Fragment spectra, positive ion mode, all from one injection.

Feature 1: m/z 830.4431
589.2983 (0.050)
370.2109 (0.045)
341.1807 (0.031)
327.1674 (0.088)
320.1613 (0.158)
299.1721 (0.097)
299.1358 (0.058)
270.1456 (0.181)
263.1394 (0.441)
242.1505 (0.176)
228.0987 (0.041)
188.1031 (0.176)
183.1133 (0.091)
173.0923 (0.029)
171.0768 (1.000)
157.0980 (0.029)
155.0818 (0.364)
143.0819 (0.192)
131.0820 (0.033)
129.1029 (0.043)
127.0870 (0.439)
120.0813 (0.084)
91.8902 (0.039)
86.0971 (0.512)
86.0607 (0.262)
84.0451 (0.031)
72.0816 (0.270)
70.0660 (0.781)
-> Ion C39H60N9O11+, likely [M+H]+ of C39H59N9O11; structure open. It comes off at 338 s.
Annotated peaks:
70.0660: C4H8N+
72.0816: C4H10N+
86.0607: C4H8NO+
86.0971: C5H12N+
120.0813: C8H10N+
127.0870: C6H11N2O+
129.1029: C6H13N2O+
143.0819: C6H11N2O2+
155.0818: C7H11N2O2+
171.0768: C7H11N2O3+
183.1133: C9H15N2O2+
188.1031: C7H14N3O3+
228.0987: C9H14N3O4+
242.1505: C11H20N3O3+
263.1394: C14H19N2O3+
270.1456: C12H20N3O4+
299.1358: C12H19N4O5+
299.1721: C13H23N4O4+
320.1613: C16H22N3O4+
327.1674: C14H23N4O5+

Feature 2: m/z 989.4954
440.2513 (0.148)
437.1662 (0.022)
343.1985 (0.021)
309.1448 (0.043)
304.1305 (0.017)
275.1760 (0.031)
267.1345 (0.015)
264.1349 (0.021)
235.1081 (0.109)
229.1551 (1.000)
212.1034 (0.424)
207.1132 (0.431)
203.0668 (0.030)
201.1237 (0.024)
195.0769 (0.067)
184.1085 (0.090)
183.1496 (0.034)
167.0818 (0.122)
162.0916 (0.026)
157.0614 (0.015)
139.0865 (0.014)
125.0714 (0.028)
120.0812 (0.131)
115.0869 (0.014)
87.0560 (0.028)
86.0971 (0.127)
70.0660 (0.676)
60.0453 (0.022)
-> Ion formula probably C45H69N10O15+. It comes off at 338 s.
Annotated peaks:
70.0660: C4H8N+
86.0971: C5H12N+
120.0812: C8H10N+
167.0818: C8H11N2O2+
184.1085: C8H14N3O2+
195.0769: C9H11N2O3+
207.1132: C11H15N2O2+
212.1034: C9H14N3O3+
229.1551: C11H21N2O3+
235.1081: C12H15N2O3+
309.1448: C15H21N2O5+

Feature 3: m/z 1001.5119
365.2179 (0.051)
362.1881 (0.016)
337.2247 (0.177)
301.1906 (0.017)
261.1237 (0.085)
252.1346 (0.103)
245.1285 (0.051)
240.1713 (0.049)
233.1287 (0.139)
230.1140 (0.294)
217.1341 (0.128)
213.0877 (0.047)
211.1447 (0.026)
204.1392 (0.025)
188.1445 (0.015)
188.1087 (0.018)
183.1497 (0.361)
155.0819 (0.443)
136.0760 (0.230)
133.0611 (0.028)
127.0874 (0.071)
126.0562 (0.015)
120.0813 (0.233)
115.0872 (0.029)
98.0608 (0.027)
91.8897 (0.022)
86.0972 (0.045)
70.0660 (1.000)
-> [M+H]+ of C50H68N10O12; a weak lead is CCC(C)C(NC(=O)C1CCCN1C(=O)CNC(=O)C1CCCN1C(=O)C(Cc1ccccc1)NC(=O)C1CCCN1C(=O)C(N)Cc1ccc(O)cc1)C(=O)N1CCCC1C(=O)NC(CC(N)=O)C(=O)O or something close to it. It comes off at 341 s.
Annotated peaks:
70.0660: C4H8N+
86.0972: C5H12N+
120.0813: C8H10N+
127.0874: C6H11N2O+
136.0760: C8H10NO+
155.0819: C7H11N2O2+
183.1497: C10H19N2O+
213.0877: C9H13N2O4+
217.1341: C13H17N2O+
230.1140: C9H16N3O4+
233.1287: C13H17N2O2+
240.1713: C12H22N3O2+
245.1285: C14H17N2O2+
252.1346: C12H18N3O3+
261.1237: C14H17N2O3+
337.2247: C17H29N4O3+
Ranked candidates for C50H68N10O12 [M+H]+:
CCC(C)C(NC(=O)C1CCCN1C(=O)CNC(=O)C1CCCN1C(=O)C(Cc1ccccc1)NC(=O)C1CCCN1C(=O)C(N)Cc1ccc(O)cc1)C(=O)N1CCCC1C(=O)NC(CC(N)=O)C(=O)O (0.41)
none of these (0.59)

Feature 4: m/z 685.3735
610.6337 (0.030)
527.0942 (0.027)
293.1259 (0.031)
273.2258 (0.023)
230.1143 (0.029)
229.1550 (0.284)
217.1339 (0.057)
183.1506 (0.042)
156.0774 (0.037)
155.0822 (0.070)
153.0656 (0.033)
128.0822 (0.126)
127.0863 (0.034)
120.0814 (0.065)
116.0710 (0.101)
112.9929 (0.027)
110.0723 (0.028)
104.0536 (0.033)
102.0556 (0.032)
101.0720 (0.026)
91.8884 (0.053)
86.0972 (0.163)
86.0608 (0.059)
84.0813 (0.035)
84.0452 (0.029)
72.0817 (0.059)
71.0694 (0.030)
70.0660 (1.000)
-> Low-mass fragments fit 155.0822 C7H11N2O2+, 128.0822 C5H10N3O+, 120.0814 C8H10N+, 116.0710 C5H10NO2+, 86.0972 C5H12N+, 86.0608 C4H8NO+. Commonly read as 86.0972 (leucine or isoleucine immonium), though other structures fit. It comes off at 342 s.

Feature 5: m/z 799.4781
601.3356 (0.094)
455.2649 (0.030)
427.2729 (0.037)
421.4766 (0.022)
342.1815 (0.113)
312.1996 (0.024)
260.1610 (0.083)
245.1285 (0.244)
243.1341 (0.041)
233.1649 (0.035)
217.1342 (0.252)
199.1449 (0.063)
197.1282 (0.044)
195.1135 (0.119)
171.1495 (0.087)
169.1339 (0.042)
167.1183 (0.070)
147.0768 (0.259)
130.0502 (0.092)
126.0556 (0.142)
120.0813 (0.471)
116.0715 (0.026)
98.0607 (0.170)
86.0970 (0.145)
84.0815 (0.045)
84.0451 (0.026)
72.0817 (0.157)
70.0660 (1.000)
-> Low-mass fragments fit 171.1495 C9H19N2O+, 167.1183 C9H15N2O+, 147.0768 C5H11N2O3+, 130.0502 C5H8NO3+, 126.0556 C6H8NO2+, 120.0813 C8H10N+, 98.0607 C5H8NO+, 86.0970 C5H12N+. Commonly read as 120.0813 (phenylalanine immonium), though other structures fit. It comes off at 343 s.

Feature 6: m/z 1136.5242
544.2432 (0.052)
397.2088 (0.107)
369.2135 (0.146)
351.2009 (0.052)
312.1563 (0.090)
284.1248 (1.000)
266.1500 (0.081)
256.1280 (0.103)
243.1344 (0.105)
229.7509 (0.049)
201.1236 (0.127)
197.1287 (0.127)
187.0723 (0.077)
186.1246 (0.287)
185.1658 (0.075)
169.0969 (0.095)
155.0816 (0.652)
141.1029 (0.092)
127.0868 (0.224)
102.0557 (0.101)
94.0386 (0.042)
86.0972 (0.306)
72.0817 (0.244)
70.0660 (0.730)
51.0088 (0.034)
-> Low-mass fragments fit 155.0816 C7H11N2O2+, 141.1029 C7H13N2O+, 127.0868 C6H11N2O+, 102.0557 C4H8NO2+, 86.0972 C5H12N+. Commonly read as 86.0972 (leucine or isoleucine immonium), though other structures fit. It comes off at 343 s.

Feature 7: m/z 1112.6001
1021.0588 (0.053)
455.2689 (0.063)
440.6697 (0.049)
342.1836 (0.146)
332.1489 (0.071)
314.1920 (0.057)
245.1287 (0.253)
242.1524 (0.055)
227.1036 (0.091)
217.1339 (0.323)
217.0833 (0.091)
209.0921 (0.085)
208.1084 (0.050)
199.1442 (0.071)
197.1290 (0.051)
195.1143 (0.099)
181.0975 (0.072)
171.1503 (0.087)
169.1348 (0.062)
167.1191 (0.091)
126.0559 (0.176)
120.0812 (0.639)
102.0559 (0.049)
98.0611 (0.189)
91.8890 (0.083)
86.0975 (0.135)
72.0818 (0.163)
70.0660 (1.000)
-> Low-mass fragments fit 171.1503 C9H19N2O+, 126.0559 C6H8NO2+, 120.0812 C8H10N+. Commonly read as 120.0812 (phenylalanine immonium), though other structures fit. It comes off at 345 s.

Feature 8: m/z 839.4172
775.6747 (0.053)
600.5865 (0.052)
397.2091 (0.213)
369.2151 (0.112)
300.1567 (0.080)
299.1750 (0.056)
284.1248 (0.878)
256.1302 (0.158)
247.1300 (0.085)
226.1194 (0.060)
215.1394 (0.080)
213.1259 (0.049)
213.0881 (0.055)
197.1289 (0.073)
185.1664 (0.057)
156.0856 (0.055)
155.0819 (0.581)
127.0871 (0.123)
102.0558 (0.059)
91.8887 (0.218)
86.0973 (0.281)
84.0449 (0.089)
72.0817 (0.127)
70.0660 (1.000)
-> Low-mass fragments fit 155.0819 C7H11N2O2+, 127.0871 C6H11N2O+, 102.0558 C4H8NO2+, 84.0449 C4H6NO+. It comes off at 346 s.

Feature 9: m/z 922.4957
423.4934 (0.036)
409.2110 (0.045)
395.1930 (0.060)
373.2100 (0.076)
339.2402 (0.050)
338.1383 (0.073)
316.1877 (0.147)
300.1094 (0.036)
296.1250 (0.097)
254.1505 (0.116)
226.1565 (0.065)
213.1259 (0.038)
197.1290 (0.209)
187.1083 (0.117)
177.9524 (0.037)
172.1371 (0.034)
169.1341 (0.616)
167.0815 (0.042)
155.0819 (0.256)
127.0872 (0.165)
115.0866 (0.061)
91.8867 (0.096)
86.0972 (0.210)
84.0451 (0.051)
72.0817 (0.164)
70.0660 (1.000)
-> Low-mass fragments fit 169.1341 C9H17N2O+, 155.0819 C7H11N2O2+, 127.0872 C6H11N2O+, 115.0866 C5H11N2O+, 86.0972 C5H12N+, 84.0451 C4H6NO+. Commonly read as 86.0972 (leucine or isoleucine immonium), though other structures fit. It comes off at 347 s.

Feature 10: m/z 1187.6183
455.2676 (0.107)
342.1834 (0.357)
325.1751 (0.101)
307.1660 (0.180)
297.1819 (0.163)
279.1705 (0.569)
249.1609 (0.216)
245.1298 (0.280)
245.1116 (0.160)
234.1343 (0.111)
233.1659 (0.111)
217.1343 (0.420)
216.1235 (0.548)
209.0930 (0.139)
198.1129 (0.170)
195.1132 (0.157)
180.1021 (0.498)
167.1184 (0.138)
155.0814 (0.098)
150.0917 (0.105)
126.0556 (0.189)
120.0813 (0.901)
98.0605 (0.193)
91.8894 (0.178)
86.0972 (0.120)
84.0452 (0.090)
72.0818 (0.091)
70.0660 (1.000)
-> Low-mass fragments fit 167.1184 C9H15N2O+, 150.0917 C9H12NO+, 126.0556 C6H8NO2+, 120.0813 C8H10N+, 98.0605 C5H8NO+, 86.0972 C5H12N+, 84.0452 C4H6NO+. Commonly read as 120.0813 (phenylalanine immonium), though other structures fit. It comes off at 349 s.

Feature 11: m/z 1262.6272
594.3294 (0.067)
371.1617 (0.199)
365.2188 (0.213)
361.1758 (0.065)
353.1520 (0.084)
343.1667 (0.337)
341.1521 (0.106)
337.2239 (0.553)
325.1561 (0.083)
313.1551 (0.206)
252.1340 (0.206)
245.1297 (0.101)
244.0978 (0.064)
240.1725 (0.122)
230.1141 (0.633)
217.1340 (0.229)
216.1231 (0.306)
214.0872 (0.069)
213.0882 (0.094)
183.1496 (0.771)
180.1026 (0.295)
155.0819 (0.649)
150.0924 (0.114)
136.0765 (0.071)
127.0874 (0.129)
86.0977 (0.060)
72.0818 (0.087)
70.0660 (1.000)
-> Low-mass fragments fit 155.0819 C7H11N2O2+, 136.0765 C8H10NO+, 127.0874 C6H11N2O+. It comes off at 349 s.

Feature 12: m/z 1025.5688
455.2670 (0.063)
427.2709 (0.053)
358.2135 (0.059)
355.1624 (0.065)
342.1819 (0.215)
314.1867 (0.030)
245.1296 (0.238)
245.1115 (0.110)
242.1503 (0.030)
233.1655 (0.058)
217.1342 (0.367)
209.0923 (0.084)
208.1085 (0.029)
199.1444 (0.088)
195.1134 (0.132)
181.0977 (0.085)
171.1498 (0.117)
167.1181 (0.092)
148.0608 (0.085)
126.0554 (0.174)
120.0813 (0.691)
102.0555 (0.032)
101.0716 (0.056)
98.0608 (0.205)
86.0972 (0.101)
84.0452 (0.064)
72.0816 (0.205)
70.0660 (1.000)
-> Ion formula probably C50H77N10O13+. It comes off at 350 s.
Annotated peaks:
70.0660: C4H8N+
72.0816: C4H10N+
84.0452: C4H6NO+
86.0972: C5H12N+
98.0608: C5H8NO+
101.0716: C4H9N2O+
120.0813: C8H10N+
126.0554: C6H8NO2+
148.0608: C5H10NO4+
167.1181: C9H15N2O+
171.1498: C9H19N2O+
181.0977: C9H13N2O2+
195.1134: C10H15N2O2+
199.1444: C10H19N2O2+
209.0923: C10H13N2O3+
217.1342: C13H17N2O+
233.1655: C14H21N2O+
245.1296: C14H17N2O2+
342.1819: C19H24N3O3+
358.2135: C20H28N3O3+

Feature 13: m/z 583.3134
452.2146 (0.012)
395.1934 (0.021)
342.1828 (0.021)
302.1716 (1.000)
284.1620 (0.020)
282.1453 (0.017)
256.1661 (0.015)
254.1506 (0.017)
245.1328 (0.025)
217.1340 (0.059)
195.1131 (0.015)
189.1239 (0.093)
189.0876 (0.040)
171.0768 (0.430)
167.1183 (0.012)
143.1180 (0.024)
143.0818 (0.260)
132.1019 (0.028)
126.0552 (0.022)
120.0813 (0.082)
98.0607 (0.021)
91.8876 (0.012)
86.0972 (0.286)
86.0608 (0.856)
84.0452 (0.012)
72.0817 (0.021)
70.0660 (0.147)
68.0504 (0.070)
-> Low-mass fragments fit 171.0768 C7H11N2O3+, 143.0818 C6H11N2O2+, 120.0813 C8H10N+, 86.0972 C5H12N+, 86.0608 C4H8NO+. Commonly read as 86.0972 (leucine or isoleucine immonium), though other structures fit. It comes off at 351 s.

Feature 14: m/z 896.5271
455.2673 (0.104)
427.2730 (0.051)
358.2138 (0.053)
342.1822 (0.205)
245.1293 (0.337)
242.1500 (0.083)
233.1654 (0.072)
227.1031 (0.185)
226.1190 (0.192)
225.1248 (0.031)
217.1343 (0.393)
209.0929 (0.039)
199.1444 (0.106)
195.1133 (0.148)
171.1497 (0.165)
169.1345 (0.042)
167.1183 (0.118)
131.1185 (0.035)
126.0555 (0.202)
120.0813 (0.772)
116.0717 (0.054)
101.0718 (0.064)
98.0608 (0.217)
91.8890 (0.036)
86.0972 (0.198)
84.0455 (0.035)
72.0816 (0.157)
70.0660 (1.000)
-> Ion formula probably C45H70N9O10+. Class: Carboxylic acids and derivatives. It comes off at 355 s.
Annotated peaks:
70.0660: C4H8N+
72.0816: C4H10N+
86.0972: C5H12N+
98.0608: C5H8NO+
101.0718: C4H9N2O+
116.0717: C5H10NO2+
120.0813: C8H10N+
126.0555: C6H8NO2+
167.1183: C9H15N2O+
169.1345: C9H17N2O+
171.1497: C9H19N2O+
195.1133: C10H15N2O2+
199.1444: C10H19N2O2+
217.1343: C13H17N2O+
226.1190: C10H16N3O3+
227.1031: C10H15N2O4+
233.1654: C14H21N2O+
242.1500: C11H20N3O3+
245.1293: C14H17N2O2+
342.1822: C19H24N3O3+
358.2138: C20H28N3O3+

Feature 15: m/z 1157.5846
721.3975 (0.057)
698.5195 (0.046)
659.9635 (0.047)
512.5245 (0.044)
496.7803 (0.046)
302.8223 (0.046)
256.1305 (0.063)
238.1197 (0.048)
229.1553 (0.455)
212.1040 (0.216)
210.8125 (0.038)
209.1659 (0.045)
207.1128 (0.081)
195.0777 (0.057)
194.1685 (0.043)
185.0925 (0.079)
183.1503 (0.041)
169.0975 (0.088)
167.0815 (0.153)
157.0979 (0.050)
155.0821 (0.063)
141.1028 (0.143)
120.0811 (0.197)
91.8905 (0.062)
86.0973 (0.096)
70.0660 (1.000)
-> Ion formula probably C53H81N12O17+. It comes off at 356 s.
Annotated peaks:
70.0660: C4H8N+
86.0973: C5H12N+
120.0811: C8H10N+
141.1028: C7H13N2O+
155.0821: C7H11N2O2+
157.0979: C7H13N2O2+
167.0815: C8H11N2O2+
169.0975: C8H13N2O2+
183.1503: C10H19N2O+
185.0925: C8H13N2O3+
195.0777: C9H11N2O3+
207.1128: C11H15N2O2+
209.1659: C12H21N2O+
212.1040: C9H14N3O3+
229.1553: C11H21N2O3+
238.1197: C11H16N3O3+

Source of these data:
Sample origin: Bacteroides vulgatus
Instrument: Q Exactive
Preparation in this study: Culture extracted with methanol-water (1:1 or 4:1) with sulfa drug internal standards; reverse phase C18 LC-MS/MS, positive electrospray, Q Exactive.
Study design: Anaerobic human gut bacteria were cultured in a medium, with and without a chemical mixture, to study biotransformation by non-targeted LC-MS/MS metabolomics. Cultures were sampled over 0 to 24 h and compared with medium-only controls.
Sample: strain: ATCC 8482; treatment: chemical mixture added; extract: methanol-water 1:1; time: 18 h; method: C18 reverse phase, positive ESI, Q Exactive
Dataset: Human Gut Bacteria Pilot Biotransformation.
